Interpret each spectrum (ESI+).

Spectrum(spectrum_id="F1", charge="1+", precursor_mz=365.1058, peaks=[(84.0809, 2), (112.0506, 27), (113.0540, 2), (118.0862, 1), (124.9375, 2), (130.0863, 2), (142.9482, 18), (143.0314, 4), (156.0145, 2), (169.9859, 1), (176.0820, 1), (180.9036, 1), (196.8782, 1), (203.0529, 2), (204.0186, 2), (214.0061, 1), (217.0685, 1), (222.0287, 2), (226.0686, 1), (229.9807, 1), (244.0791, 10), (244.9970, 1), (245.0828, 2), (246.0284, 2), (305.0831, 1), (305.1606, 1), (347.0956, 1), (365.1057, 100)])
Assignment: Best ion formula, uncertain: C12H22NaO11+. May be an in-source fragment. Retention 18 s.

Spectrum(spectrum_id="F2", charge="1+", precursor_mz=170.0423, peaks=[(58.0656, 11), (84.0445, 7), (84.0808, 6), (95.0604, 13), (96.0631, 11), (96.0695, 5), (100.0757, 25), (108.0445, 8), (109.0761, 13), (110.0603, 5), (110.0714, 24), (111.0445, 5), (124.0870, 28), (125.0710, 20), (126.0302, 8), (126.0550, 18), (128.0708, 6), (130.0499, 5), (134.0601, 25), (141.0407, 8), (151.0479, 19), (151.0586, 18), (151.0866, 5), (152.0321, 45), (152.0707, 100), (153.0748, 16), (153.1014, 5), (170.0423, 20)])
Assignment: The ion is C5H9NNaO4+. Some main peaks are unassigned, so the spectrum may be mixed. Retention 18 s.

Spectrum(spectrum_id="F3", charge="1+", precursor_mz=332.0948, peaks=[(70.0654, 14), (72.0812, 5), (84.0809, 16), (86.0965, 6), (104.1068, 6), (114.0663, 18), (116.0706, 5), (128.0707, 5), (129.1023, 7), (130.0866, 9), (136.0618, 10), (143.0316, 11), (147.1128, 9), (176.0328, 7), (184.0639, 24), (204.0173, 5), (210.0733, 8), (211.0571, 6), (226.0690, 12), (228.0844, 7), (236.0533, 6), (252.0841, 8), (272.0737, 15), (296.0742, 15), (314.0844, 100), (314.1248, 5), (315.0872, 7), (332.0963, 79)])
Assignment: [M+Na]+ of C11H19NO9; a weak lead is CC(=O)NC1CC(O)(C(=O)O)OC(C(O)C(O)CO)C1O or something close to it. Confidence 0.51. Retention 19 s.
Possible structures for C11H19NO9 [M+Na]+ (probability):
0.28 N-acetylneuraminate, CC(=O)NC1C(O)CC(O)(C(=O)O)OC1C(O)C(O)CO
0.08 CC(=O)NC(O)(CC(=O)C(=O)O)CC(O)C(O)C(O)CO
0.07 CC(=O)N(O)C1C(O)CC(O)(C(=O)O)OC1CC(O)CO
0.07 CC(=O)NC1CC(O)(C(=O)O)OC(C(O)C(O)CO)C1O
0.50 other
Annotated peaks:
70.0654: C4H8N+
72.0812: C4H10N+
84.0809: C5H10N+
86.0965: C5H12N+
104.1068: C5H14NO+
128.0707: C6H10NO2+
130.0866: C6H12NO2+
143.0316: C4H8NaO4+
210.0733: C8H13NNaO4+
211.0571: C8H12NaO5+
226.0690: C8H13NNaO5+
228.0844: C8H15NNaO5+
252.0841: C10H15NNaO5+ (loss of CH4O4)
272.0737: C9H15NNaO7+ (loss of C2H4O2)
314.0844: C11H17NNaO8+ (loss of H2O)
332.0963: precursor
